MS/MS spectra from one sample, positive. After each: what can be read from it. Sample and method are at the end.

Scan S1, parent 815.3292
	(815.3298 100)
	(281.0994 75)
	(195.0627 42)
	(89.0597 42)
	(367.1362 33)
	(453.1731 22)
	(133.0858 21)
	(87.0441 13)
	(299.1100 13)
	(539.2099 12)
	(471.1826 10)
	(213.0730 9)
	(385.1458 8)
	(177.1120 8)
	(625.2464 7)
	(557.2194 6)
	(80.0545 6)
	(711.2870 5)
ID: [M+Na]+ of C36H56O19; a weak lead is CC(O)CC(=O)OC(C)CC(=O)OC(C)CC(=O)OC(C)CC(=O)OC(C)CC(=O)OC(C)CC(=O)OC(C)CC(=O)OC(C)CC(=O)OC(C)CC(=O)O or something close to it. Class: Carboxylic acids and derivatives. Retention time: 4.4 min.
Structure candidates for C36H56O19 [M+Na]+, most likely first: 0.44 CC(O)CC(=O)OC(C)CC(=O)OC(C)CC(=O)OC(C)CC(=O)OC(C)CC(=O)OC(C)CC(=O)OC(C)CC(=O)OC(C)CC(=O)OC(C)CC(=O)O | 0.56 none of these
Annotated peaks: 87.0441 C4H7O2+ | 89.0597 C4H9O2+ | 133.0858 C6H13O3+ | 177.1120 C8H17O4+ | 195.0627 C8H12NaO4+ | 213.0730 C8H14NaO5+ | 281.0994 C12H18NaO6+ | 299.1100 C12H20NaO7+ | 367.1362 C16H24NaO8+ | 385.1458 C16H26NaO9+ | 453.1731 C20H30NaO10+ | 471.1826 C20H32NaO11+ | 539.2099 C24H36NaO12+ | 557.2194 C24H38NaO13+ | 711.2870 C34H47O16+ | 815.3298 precursor

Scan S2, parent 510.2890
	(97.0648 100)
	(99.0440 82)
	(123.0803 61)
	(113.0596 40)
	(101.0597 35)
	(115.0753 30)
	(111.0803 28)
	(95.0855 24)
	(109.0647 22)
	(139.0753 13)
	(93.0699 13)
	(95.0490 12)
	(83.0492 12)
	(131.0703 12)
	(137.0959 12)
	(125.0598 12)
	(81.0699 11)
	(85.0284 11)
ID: Candidate ion formulas, none certain: C27H44NO6S+ (100% of fragment height). Assuming C27H44NO6S+: main product ions: 115.0753 C6H11O2+, 113.0596 C6H9O2+, 111.0803 C7H11O+, 109.0647 C7H9O+, 101.0597 C5H9O2+, 99.0440 C5H7O2+, 97.0648 C6H9O+, 95.0855 C7H11+, 95.0490 C6H7O+, 93.0699 C7H9+, 85.0284 C4H5O2+, 83.0492 C5H7O+, 81.0699 C6H9+. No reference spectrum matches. Retention time: 4.5 min.

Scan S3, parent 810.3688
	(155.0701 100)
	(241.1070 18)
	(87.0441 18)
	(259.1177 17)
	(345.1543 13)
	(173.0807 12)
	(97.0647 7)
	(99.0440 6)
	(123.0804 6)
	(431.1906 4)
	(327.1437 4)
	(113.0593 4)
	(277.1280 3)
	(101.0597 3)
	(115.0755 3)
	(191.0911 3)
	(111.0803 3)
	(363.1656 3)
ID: By mass alone: 155.0701 C8H11O3+, 99.0440 C5H7O2+, 97.0647 C6H9O+, 87.0441 C4H7O2+. No formula scored well. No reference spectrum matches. Retention time: 4.5 min.

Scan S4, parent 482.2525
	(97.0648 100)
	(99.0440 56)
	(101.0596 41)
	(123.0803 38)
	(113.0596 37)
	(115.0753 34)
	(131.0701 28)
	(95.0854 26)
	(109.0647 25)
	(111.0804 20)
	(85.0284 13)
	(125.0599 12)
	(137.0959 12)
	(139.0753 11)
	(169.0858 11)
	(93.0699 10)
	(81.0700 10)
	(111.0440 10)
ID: By mass alone: 115.0753 C6H11O2+, 113.0596 C6H9O2+, 111.0804 C7H11O+, 111.0440 C6H7O2+, 109.0647 C7H9O+, 101.0596 C5H9O2+, 99.0440 C5H7O2+, 97.0648 C6H9O+, 95.0854 C7H11+, 93.0699 C7H9+, 85.0284 C4H5O2+, 81.0700 C6H9+. Candidate ion formulas, none certain: C21H41NO9P+ (100% of fragment height); C28H36NO6+ (100% of fragment height). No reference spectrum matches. Retention time: 4.5 min.

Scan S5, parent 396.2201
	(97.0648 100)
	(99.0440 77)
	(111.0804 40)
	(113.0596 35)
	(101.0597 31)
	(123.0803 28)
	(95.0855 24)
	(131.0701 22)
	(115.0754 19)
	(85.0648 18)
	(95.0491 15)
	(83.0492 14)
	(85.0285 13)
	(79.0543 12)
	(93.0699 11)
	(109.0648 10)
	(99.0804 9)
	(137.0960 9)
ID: Candidate ion formulas, none certain: C21H34NO4S+ (100% of fragment height). If right, neutral C21H33NO4S, [M+H]+. Assuming C21H34NO4S+: fragment formulas: 115.0754 C6H11O2+, 113.0596 C6H9O2+, 111.0804 C7H11O+, 109.0648 C7H9O+, 101.0597 C5H9O2+, 99.0804 C6H11O+, 99.0440 C5H7O2+, 97.0648 C6H9O+, 95.0855 C7H11+, 95.0491 C6H7O+, 93.0699 C7H9+, 85.0648 C5H9O+, 85.0285 C4H5O2+, 83.0492 C5H7O+, 79.0543 C6H7+. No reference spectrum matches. Retention time: 4.5 min.

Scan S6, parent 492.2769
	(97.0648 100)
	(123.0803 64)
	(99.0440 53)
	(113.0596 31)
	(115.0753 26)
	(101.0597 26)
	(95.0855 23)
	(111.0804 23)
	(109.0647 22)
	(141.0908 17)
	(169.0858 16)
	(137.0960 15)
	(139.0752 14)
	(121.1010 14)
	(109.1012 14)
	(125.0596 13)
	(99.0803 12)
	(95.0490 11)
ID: Candidate ion formulas, none certain: C27H42NO5S+ (100% of fragment height). Assuming C27H42NO5S+: assigned ions: 115.0753 C6H11O2+, 113.0596 C6H9O2+, 111.0804 C7H11O+, 109.1012 C8H13+, 109.0647 C7H9O+, 101.0597 C5H9O2+, 99.0803 C6H11O+, 99.0440 C5H7O2+, 97.0648 C6H9O+, 95.0855 C7H11+, 95.0490 C6H7O+. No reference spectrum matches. Retention time: 4.5 min.

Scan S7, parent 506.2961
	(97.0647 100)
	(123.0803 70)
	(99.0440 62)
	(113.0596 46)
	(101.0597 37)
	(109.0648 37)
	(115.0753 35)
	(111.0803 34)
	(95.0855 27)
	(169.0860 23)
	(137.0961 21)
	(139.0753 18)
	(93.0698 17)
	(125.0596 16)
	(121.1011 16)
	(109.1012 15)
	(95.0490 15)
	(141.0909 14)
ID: Best ion formula, uncertain: C24H44NO10+. This spectrum alone may not be enough to confirm it. Retention time: 4.5 min.
Annotated peaks: 93.0698 C7H9+ | 95.0490 C6H7O+ | 95.0855 C7H11+ | 97.0647 C6H9O+ | 99.0440 C5H7O2+ | 101.0597 C5H9O2+ | 109.0648 C7H9O+ | 109.1012 C8H13+ | 111.0803 C7H11O+ | 113.0596 C6H9O2+ | 115.0753 C6H11O2+

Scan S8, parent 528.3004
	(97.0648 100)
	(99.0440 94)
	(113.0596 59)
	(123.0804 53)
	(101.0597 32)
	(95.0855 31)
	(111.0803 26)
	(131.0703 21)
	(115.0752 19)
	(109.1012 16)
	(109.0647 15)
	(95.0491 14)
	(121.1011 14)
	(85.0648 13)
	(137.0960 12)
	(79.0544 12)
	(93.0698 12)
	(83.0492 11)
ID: Candidate ion formulas, none certain: C23H46NO12+ (100% of fragment height). If right, neutral C23H42O12, [M+NH4]+. Assuming C23H46NO12+: fragments: 115.0752 C6H11O2+, 113.0596 C6H9O2+, 111.0803 C7H11O+, 109.1012 C8H13+, 109.0647 C7H9O+, 101.0597 C5H9O2+, 99.0440 C5H7O2+, 97.0648 C6H9O+, 95.0855 C7H11+, 95.0491 C6H7O+, 93.0698 C7H9+, 85.0648 C5H9O+, 83.0492 C5H7O+, 79.0544 C6H7+. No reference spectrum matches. Retention time: 4.6 min.

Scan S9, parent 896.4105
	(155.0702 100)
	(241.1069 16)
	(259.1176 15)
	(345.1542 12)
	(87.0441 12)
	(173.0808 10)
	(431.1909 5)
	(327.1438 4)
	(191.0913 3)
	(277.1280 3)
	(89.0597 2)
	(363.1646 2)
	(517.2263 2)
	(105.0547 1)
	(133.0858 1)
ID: [M+NH4]+ of C40H62O21; a weak lead is CC(O)CC(=O)OC(C)CC(=O)OC(C)CC(=O)OC(C)CC(=O)OC(C)CC(=O)OC(C)CC(=O)OC(C)CC(=O)OC(C)CC(=O)OC(C)CC(=O)OC(C)CC(=O)O or something close to it. Class: Carboxylic acids and derivatives. Retention time: 4.6 min.
Structure candidates for C40H62O21 [M+NH4]+, most likely first: 0.41 CC(O)CC(=O)OC(C)CC(=O)OC(C)CC(=O)OC(C)CC(=O)OC(C)CC(=O)OC(C)CC(=O)OC(C)CC(=O)OC(C)CC(=O)OC(C)CC(=O)OC(C)CC(=O)O | 0.59 none of these
Annotated peaks: 87.0441 C4H7O2+ | 155.0702 C8H11O3+ | 173.0808 C8H13O4+ | 241.1069 C12H17O5+ | 259.1176 C12H19O6+ | 327.1438 C16H23O7+ | 345.1542 C16H25O8+ | 431.1909 C20H31O10+

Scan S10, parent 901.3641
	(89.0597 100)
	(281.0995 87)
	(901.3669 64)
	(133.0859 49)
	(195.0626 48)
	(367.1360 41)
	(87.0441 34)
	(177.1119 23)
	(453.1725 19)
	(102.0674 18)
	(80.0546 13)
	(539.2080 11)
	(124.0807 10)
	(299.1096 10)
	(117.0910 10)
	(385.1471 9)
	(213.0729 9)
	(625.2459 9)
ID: [M+Na]+ of C40H62O21; best candidate, uncertain: CC(O)CC(=O)OC(C)CC(=O)OC(C)CC(=O)OC(C)CC(=O)OC(C)CC(=O)OC(C)CC(=O)OC(C)CC(=O)OC(C)CC(=O)OC(C)CC(=O)OC(C)CC(=O)O. Another ion of the same compound would help confirm this. Retention time: 4.6 min.
Annotated peaks: 87.0441 C4H7O2+ | 89.0597 C4H9O2+ | 117.0910 C6H13O2+ | 133.0859 C6H13O3+ | 177.1119 C8H17O4+ | 195.0626 C8H12NaO4+ | 213.0729 C8H14NaO5+ | 281.0995 C12H18NaO6+ | 299.1096 C12H20NaO7+ | 367.1360 C16H24NaO8+ | 385.1471 C16H26NaO9+ | 453.1725 C20H30NaO10+ | 539.2080 C24H36NaO12+ | 625.2459 C28H42NaO14+ | 901.3669 precursor

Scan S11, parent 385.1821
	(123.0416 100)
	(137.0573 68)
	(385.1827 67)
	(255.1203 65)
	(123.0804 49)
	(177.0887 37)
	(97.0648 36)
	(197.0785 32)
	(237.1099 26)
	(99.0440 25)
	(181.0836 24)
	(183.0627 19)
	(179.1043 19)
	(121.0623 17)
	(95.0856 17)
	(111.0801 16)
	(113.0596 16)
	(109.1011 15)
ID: Likely formula C17H30O8 ([M+Na]+, ion C17H30NaO8+). Another ion of the same compound would help confirm this. Retention time: 4.7 min.
Annotated peaks: 95.0856 C7H11+ | 97.0648 C6H9O+ | 99.0440 C5H7O2+ | 109.1011 C8H13+ | 111.0801 C7H11O+ | 113.0596 C6H9O2+ | 121.0623 C6H10NaO+ | 123.0416 C5H8NaO2+ | 137.0573 C6H10NaO2+ | 177.0887 C9H14NaO2+ | 179.1043 C9H16NaO2+ | 181.0836 C8H14NaO3+ | 183.0627 C7H12NaO4+ | 197.0785 C8H14NaO4+ | 237.1099 C11H18NaO4+ | 255.1203 C11H20NaO5+ | 385.1827 precursor

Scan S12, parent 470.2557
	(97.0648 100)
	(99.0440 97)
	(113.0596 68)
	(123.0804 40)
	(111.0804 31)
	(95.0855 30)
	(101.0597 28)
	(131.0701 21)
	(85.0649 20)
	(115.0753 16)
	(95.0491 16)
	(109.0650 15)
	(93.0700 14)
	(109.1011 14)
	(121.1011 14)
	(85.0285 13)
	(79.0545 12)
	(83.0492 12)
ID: By mass alone: 115.0753 C6H11O2+, 113.0596 C6H9O2+, 111.0804 C7H11O+, 109.1011 C8H13+, 109.0650 C7H9O+, 101.0597 C5H9O2+, 99.0440 C5H7O2+, 97.0648 C6H9O+, 95.0855 C7H11+, 95.0491 C6H7O+, 93.0700 C7H9+, 85.0649 C5H9O+, 85.0285 C4H5O2+, 83.0492 C5H7O+, 79.0545 C6H7+. Candidate ion formulas, none certain: C27H36NO6+ (100% of fragment height). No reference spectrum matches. Retention time: 4.7 min.

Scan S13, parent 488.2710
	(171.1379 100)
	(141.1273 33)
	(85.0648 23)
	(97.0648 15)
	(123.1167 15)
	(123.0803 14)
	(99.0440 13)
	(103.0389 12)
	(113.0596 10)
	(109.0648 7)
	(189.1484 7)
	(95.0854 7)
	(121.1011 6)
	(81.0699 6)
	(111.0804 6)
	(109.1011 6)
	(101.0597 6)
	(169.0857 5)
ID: Candidate ion formulas, none certain: C20H42NO12+ (100% of fragment height). If right, neutral C20H38O12, [M+NH4]+. Assuming C20H42NO12+: peaks explained: 189.1484 C10H21O3+, 171.1379 C10H19O2+, 141.1273 C9H17O+, 113.0596 C6H9O2+, 111.0804 C7H11O+, 109.1011 C8H13+, 109.0648 C7H9O+, 103.0389 C4H7O3+, 101.0597 C5H9O2+, 99.0440 C5H7O2+, 97.0648 C6H9O+, 95.0854 C7H11+, 85.0648 C5H9O+, 81.0699 C6H9+. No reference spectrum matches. Retention time: 4.7 min.

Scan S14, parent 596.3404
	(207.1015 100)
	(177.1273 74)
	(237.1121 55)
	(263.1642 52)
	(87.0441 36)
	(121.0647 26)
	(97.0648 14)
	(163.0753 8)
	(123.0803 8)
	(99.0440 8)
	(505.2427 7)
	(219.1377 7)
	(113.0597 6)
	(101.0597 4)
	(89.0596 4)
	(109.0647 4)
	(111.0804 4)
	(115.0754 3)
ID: Likely formula C31H46O10 ([M+NH4]+, ion C31H50NO10+). Retention time: 4.7 min.
Annotated peaks: 87.0441 C4H7O2+ | 89.0596 C4H9O2+ | 97.0648 C6H9O+ | 99.0440 C5H7O2+ | 101.0597 C5H9O2+ | 113.0597 C6H9O2+ | 121.0647 C8H9O+ | 163.0753 C10H11O2+ | 177.1273 C12H17O+ | 207.1015 C12H15O3+ | 219.1377 C14H19O2+ | 237.1121 C13H17O4+ | 263.1642 C16H23O3+

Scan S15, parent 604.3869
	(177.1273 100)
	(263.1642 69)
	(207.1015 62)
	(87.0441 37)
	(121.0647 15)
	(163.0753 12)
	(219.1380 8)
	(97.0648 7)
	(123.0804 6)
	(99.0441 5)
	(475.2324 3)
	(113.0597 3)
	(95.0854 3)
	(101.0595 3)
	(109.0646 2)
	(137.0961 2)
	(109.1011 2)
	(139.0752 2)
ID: [M+NH4]+ of C34H50O8, probably Cc1cc(CCC(=O)OCCOCCOCCOC(=O)CCc2cc(C)c(O)c(C(C)(C)C)c2)cc(C(C)(C)C)c1O. Class: Benzene and substituted derivatives. Retention time: 4.8 min.
Structure candidates for C34H50O8 [M+NH4]+, most likely first: 0.70 Cc1cc(CCC(=O)OCCOCCOCCOC(=O)CCc2cc(C)c(O)c(C(C)(C)C)c2)cc(C(C)(C)C)c1O | 0.30 none of these
Annotated peaks: 87.0441 C4H7O2+ | 97.0648 C6H9O+ | 99.0441 C5H7O2+ | 121.0647 C8H9O+ | 163.0753 C10H11O2+ | 177.1273 C12H17O+ | 207.1015 C12H15O3+ | 219.1380 C14H19O2+ | 263.1642 C16H23O3+

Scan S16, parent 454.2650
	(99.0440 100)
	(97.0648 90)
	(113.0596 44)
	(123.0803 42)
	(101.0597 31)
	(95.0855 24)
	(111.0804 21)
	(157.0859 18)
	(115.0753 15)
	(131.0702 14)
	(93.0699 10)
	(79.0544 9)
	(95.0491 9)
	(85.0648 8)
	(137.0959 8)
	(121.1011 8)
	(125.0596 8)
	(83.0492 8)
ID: Best ion formula, uncertain: C20H40NO10+. Retention time: 4.8 min.
Annotated peaks: 79.0544 C6H7+ | 83.0492 C5H7O+ | 85.0648 C5H9O+ | 93.0699 C7H9+ | 95.0491 C6H7O+ | 95.0855 C7H11+ | 97.0648 C6H9O+ | 99.0440 C5H7O2+ | 101.0597 C5H9O2+ | 111.0804 C7H11O+ | 113.0596 C6H9O2+ | 115.0753 C6H11O2+ | 157.0859 C8H13O3+

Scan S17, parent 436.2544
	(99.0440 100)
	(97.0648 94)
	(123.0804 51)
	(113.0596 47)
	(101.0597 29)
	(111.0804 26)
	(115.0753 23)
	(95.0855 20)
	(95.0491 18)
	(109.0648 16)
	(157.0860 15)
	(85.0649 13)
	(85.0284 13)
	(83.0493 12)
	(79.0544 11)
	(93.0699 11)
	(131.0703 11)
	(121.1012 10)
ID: Likely formula C20H34O9 ([M+NH4]+, ion C20H38NO9+). Retention time: 4.8 min.
Annotated peaks: 79.0544 C6H7+ | 83.0493 C5H7O+ | 85.0284 C4H5O2+ | 85.0649 C5H9O+ | 93.0699 C7H9+ | 95.0491 C6H7O+ | 95.0855 C7H11+ | 97.0648 C6H9O+ | 99.0440 C5H7O2+ | 101.0597 C5H9O2+ | 109.0648 C7H9O+ | 111.0804 C7H11O+ | 113.0596 C6H9O2+ | 115.0753 C6H11O2+ | 157.0860 C8H13O3+

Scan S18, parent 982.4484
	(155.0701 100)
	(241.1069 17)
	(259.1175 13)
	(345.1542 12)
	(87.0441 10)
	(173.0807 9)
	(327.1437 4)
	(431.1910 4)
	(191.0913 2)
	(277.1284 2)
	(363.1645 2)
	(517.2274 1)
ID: Likely formula C44H68O23 ([M+NH4]+, ion C44H72NO23+). Retention time: 4.8 min.
Structure candidates for C44H68O23 [M+NH4]+, most likely first: 0.20 CC(O)CC(=O)OC(C)CC(=O)OC(C)CC(=O)OC(C)CC(=O)OC(C)CC(=O)OC(C)CC(=O)OC(C)CC(=O)OC(C)CC(=O)OC(C)CC(=O)OC(C)CC(=O)OC(C)CC(=O)O (in silico) | 0.80 none of these
Annotated peaks: 87.0441 C4H7O2+ | 155.0701 C8H11O3+ | 173.0807 C8H13O4+ | 241.1069 C12H17O5+ | 259.1175 C12H19O6+ | 327.1437 C16H23O7+ | 345.1542 C16H25O8+ | 431.1910 C20H31O10+

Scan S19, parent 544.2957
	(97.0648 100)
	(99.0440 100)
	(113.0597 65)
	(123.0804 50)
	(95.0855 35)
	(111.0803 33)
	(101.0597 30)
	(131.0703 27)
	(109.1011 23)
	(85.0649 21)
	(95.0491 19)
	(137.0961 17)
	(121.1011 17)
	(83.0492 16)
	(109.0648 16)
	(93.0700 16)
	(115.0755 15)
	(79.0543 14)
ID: Candidate ion formulas, none certain: C23H46NO13+ (100% of fragment height). If right, neutral C23H42O13, [M+NH4]+. Assuming C23H46NO13+: peaks explained: 115.0755 C6H11O2+, 113.0597 C6H9O2+, 111.0803 C7H11O+, 109.1011 C8H13+, 109.0648 C7H9O+, 101.0597 C5H9O2+, 99.0440 C5H7O2+, 97.0648 C6H9O+, 95.0855 C7H11+, 95.0491 C6H7O+, 93.0700 C7H9+, 85.0649 C5H9O+, 83.0492 C5H7O+, 79.0543 C6H7+. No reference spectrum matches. Retention time: 4.8 min.

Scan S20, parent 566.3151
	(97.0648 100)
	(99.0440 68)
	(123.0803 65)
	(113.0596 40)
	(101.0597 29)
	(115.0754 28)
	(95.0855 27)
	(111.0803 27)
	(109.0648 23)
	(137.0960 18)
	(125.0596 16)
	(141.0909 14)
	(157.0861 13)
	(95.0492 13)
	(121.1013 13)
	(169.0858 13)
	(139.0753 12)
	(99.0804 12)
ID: By mass alone: 157.0861 C8H13O3+, 115.0754 C6H11O2+, 113.0596 C6H9O2+, 111.0803 C7H11O+, 109.0648 C7H9O+, 101.0597 C5H9O2+, 99.0804 C6H11O+, 99.0440 C5H7O2+, 97.0648 C6H9O+, 95.0855 C7H11+, 95.0492 C6H7O+. Candidate ion formulas, none certain: C26H48NO12+ (100% of fragment height); C30H48NO7S+ (100% of fragment height). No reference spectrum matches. Retention time: 4.8 min.

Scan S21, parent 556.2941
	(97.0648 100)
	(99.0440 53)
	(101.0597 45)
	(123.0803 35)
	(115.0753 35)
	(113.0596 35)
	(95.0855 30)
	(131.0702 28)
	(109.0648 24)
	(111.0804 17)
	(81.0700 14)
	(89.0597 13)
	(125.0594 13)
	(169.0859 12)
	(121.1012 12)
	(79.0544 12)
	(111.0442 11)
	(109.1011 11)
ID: Candidate ion formulas, none certain: C28H46NO8S+ (100% of fragment height). Assuming C28H46NO8S+: assigned ions: 115.0753 C6H11O2+, 113.0596 C6H9O2+, 111.0804 C7H11O+, 111.0442 C6H7O2+, 109.1011 C8H13+, 109.0648 C7H9O+, 101.0597 C5H9O2+, 99.0440 C5H7O2+, 97.0648 C6H9O+, 95.0855 C7H11+, 81.0700 C6H9+, 79.0544 C6H7+. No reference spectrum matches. Retention time: 4.9 min.

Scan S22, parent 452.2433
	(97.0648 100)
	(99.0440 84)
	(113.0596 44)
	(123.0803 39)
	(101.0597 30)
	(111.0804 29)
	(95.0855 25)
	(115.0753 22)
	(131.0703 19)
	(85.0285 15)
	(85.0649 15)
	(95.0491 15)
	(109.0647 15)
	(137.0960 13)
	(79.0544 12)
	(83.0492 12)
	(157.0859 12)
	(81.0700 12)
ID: Candidate ion formulas, none certain: C27H34NO5+ (100% of fragment height); C19H38N3O7S+ (100% of fragment height). Assuming C27H34NO5+: assigned ions: 157.0859 C8H13O3+, 115.0753 C6H11O2+, 113.0596 C6H9O2+, 111.0804 C7H11O+, 109.0647 C7H9O+, 101.0597 C5H9O2+, 99.0440 C5H7O2+, 97.0648 C6H9O+, 95.0855 C7H11+, 95.0491 C6H7O+, 85.0649 C5H9O+, 85.0285 C4H5O2+, 83.0492 C5H7O+, 81.0700 C6H9+, 79.0544 C6H7+. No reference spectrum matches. Retention time: 4.9 min.

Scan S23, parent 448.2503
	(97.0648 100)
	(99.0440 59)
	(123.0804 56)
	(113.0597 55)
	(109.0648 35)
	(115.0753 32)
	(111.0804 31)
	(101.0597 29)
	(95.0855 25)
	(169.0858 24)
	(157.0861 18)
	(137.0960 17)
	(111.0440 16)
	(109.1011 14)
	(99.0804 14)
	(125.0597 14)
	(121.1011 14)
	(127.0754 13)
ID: By mass alone: 157.0861 C8H13O3+, 115.0753 C6H11O2+, 113.0597 C6H9O2+, 111.0804 C7H11O+, 111.0440 C6H7O2+, 109.1011 C8H13+, 109.0648 C7H9O+, 101.0597 C5H9O2+, 99.0804 C6H11O+, 99.0440 C5H7O2+, 97.0648 C6H9O+, 95.0855 C7H11+. Candidate ion formulas, none certain: C25H38NO4S+ (100% of fragment height). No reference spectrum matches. Retention time: 4.9 min.

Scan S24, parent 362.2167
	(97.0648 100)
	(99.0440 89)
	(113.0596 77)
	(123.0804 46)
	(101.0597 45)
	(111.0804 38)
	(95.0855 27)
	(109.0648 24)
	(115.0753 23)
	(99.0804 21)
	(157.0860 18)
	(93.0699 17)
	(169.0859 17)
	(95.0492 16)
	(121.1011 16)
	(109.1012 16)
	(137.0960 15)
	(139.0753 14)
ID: Likely formula C17H28O7 ([M+NH4]+, ion C17H32NO7+). Retention time: 4.9 min.
Annotated peaks: 93.0699 C7H9+ | 95.0492 C6H7O+ | 95.0855 C7H11+ | 97.0648 C6H9O+ | 99.0440 C5H7O2+ | 99.0804 C6H11O+ | 101.0597 C5H9O2+ | 109.0648 C7H9O+ | 109.1012 C8H13+ | 111.0804 C7H11O+ | 113.0596 C6H9O2+ | 115.0753 C6H11O2+ | 157.0860 C8H13O3+

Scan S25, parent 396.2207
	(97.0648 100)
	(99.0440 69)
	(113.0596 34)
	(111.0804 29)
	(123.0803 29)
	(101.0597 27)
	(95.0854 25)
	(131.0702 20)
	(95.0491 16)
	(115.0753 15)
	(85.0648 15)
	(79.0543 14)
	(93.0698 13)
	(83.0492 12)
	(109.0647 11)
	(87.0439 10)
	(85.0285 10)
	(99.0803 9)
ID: Candidate ion formulas, none certain: C21H34NO4S+ (100% of fragment height). If right, neutral C21H33NO4S, [M+H]+. Assuming C21H34NO4S+: fragments: 115.0753 C6H11O2+, 113.0596 C6H9O2+, 111.0804 C7H11O+, 109.0647 C7H9O+, 101.0597 C5H9O2+, 99.0803 C6H11O+, 99.0440 C5H7O2+, 97.0648 C6H9O+, 95.0854 C7H11+, 95.0491 C6H7O+, 93.0698 C7H9+, 87.0439 C4H7O2+, 85.0648 C5H9O+, 85.0285 C4H5O2+, 83.0492 C5H7O+, 79.0543 C6H7+. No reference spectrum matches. Retention time: 4.9 min.

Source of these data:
Acquired on: Q Exactive
Method: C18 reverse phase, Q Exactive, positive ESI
Run type: blank
Project: Lab ETNP 2017 and 2018
Repository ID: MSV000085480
